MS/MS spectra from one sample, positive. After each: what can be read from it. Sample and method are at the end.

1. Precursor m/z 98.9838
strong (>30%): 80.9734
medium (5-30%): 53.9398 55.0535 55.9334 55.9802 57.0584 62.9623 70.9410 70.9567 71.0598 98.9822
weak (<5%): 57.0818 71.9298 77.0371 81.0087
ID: Reads as inorganic or metal-containing ion. (p = 0.80). Retention 3.7 min.

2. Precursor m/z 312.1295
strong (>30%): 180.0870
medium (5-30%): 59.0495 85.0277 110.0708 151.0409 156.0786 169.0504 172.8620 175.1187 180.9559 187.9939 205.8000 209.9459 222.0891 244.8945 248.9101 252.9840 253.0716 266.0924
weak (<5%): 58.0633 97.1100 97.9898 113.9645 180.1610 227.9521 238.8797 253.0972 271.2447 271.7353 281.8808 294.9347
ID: Precursor loses C5H8O4 to 180.0870. Small ions: 59.0495 C3H7O+. Candidate ion formulas, none certain: C11H22NO9+ 0.11. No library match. Retention 3.8 min.

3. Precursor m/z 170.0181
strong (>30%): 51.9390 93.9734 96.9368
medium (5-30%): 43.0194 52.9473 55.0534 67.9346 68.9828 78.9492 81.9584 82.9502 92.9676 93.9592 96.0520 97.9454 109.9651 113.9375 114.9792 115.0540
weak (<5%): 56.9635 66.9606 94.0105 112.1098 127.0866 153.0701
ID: Formula: undetermined. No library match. Retention 3.8 min.

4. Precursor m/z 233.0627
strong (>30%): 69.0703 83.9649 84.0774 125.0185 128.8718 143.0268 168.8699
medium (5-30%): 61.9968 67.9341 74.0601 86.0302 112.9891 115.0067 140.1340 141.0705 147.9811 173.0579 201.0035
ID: Small ions: 141.0705 C11H9+, 74.0601 C3H8NO+, 69.0703 C5H9+. Formula: undetermined. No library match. Retention 3.8 min.

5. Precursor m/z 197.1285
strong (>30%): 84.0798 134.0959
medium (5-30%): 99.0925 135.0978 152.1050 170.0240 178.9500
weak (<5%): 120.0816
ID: [M+H]+ of C10H16N2O2; best candidate, uncertain: alpha-Amino-1H-pyrrole-1-hexanoic acid, NC(CCCCn1cccc1)C(=O)O. Likely class: Carboxylic acids and derivatives. (p = 0.55). Retention 3.8 min.
Fragment ions: 84.0798 C5H10N+ (loss of C5H7NO2); 99.0925 C5H11N2+ (loss of C5H6O2); 134.0959 C9H12N+ (loss of CH5NO2)
Ranked candidates for C10H16N2O2 [M+H]+: 0.55 alpha-Amino-1H-pyrrole-1-hexanoic acid, NC(CCCCn1cccc1)C(=O)O; 0.05 2-amino-6-(1H-pyrrol-2-yl)hexanoic acid, NC(CCCCc1ccc[nH]1)C(=O)O; 0.40 not listed

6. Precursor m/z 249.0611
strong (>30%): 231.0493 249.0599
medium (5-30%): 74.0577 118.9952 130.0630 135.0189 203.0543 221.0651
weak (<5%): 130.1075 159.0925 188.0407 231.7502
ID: Likely Indigoidine, N=C1C=C(c2cc(N)c(=O)[nH]c2O)C(=O)NC1=O (C10H8N4O4, [M+H]+). (p = 0.70). Retention 3.9 min.
Fragment ions: 221.0651 C9H9N4O3+ (loss of CO); 231.0493 C10H7N4O3+ (loss of H2O); 249.0599 precursor
Ranked candidates for C10H8N4O4 [M+H]+: 0.70 Indigoidine, N=C1C=C(c2cc(N)c(=O)[nH]c2O)C(=O)NC1=O; 0.30 not listed

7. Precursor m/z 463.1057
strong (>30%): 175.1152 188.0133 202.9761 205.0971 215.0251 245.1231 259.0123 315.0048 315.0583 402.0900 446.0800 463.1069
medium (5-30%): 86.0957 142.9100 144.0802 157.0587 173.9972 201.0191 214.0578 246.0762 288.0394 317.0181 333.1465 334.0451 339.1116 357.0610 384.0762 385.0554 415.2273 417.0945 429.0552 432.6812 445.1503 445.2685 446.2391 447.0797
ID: Precursor loses NH3 to 446.0800. Small ions: 144.0802 C10H10N+, 86.0957 C5H12N+. Candidate ion formulas, none certain: C23H19N4O5S+ 0.27. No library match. Retention 3.9 min.

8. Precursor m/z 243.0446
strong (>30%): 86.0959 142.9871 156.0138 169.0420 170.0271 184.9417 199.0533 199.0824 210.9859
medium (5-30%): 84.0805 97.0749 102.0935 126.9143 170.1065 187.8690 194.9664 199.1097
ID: Precursor loses CO2 to 199.0533. Small ions: 84.0805 C5H10N+. Often a marker: 84.0805 (lysine or pipecolate immonium); isomers are possible. Formula: undetermined. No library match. Retention 3.9 min.

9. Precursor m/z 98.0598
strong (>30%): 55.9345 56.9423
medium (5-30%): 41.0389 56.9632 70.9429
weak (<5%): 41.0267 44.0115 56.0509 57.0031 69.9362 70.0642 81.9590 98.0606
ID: Best ion formula, uncertain: C5H8NO+. May be an in-source fragment. Some main peaks are unassigned, so the spectrum may be mixed. Retention 4.0 min.

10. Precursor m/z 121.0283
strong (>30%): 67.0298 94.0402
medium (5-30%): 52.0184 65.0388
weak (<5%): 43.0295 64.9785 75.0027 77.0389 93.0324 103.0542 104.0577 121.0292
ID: Best ion formula, uncertain: C7H5O2+. May be an in-source fragment. Retention 4.0 min.

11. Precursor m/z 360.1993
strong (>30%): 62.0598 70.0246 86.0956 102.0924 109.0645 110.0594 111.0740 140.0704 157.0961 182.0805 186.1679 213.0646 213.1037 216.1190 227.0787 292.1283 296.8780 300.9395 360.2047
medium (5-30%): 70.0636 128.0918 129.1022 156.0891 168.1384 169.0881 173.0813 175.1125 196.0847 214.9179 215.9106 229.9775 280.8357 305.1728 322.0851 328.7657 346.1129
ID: Small ions: 102.0924 C5H12NO+, 86.0956 C5H12N+, 62.0598 C2H8NO+. Often a marker: 86.0956 (leucine or isoleucine immonium); isomers are possible. Formula: undetermined. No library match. Retention 4.0 min.

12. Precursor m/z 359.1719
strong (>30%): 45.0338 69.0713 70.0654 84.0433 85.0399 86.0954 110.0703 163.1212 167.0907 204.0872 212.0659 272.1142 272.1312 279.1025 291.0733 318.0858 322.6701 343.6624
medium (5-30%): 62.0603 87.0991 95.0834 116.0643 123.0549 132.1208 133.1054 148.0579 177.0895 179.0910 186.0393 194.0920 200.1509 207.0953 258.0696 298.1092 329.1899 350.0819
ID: Small ions: 86.0954 C5H12N+, 85.0399 C3H5N2O+, 70.0654 C4H8N+, 62.0603 C2H8NO+, 45.0338 C2H5O+. Often a marker: 70.0654 (proline immonium); isomers are possible. Candidate ion formulas, none certain: C18H23N4O4+ 0.10. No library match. Retention 4.0 min.

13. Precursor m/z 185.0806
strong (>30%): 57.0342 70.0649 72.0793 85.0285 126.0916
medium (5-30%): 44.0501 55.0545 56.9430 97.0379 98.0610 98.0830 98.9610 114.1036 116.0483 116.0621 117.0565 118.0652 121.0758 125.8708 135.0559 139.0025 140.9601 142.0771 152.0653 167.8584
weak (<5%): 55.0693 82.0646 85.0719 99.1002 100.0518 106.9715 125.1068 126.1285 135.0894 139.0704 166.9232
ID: Small ions: 121.0758 C7H9N2+, 118.0652 C8H8N+, 85.0285 C4H5O2+, 57.0342 C3H5O+, 55.0545 C4H7+, 44.0501 C2H6N+. Formula: undetermined. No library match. Retention 4.0 min.

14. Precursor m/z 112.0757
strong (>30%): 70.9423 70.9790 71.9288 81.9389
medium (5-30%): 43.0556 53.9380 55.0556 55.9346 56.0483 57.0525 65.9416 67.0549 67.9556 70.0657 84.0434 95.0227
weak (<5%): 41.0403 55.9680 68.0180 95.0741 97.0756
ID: The ion is C6H10NO+. Some main peaks are unassigned, so the spectrum may be mixed. Retention 4.0 min.

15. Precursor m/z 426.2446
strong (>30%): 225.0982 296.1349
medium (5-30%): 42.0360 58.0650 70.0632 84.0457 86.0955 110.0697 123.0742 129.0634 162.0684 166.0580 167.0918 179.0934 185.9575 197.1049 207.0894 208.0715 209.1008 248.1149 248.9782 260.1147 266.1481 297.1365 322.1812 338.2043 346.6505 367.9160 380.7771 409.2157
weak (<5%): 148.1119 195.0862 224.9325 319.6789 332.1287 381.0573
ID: Precursor loses NH3 to 409.2157. Small ions: 86.0955 C5H12N+, 58.0650 C3H8N+. Often a marker: 86.0955 (leucine or isoleucine immonium); isomers are possible. Formula: undetermined. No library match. Retention 4.0 min.

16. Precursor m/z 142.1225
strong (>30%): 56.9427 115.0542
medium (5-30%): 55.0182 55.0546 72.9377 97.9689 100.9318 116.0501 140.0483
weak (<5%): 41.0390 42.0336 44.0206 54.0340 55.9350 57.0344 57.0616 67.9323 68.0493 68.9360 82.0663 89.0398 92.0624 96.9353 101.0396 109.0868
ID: Best ion formula, uncertain: C8H16NO+. This spectrum alone may not be enough to confirm it. Some main peaks are unassigned, so the spectrum may be mixed. Retention 4.1 min.

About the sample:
Organism or sample type: Homo sapiens
Acquired on: 6545 Q-TOF LC/MS
Study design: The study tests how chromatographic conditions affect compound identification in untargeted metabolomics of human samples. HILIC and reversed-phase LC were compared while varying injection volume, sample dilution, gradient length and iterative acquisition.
Dose: 5 uL injection
Method: reversed-phase LC
Data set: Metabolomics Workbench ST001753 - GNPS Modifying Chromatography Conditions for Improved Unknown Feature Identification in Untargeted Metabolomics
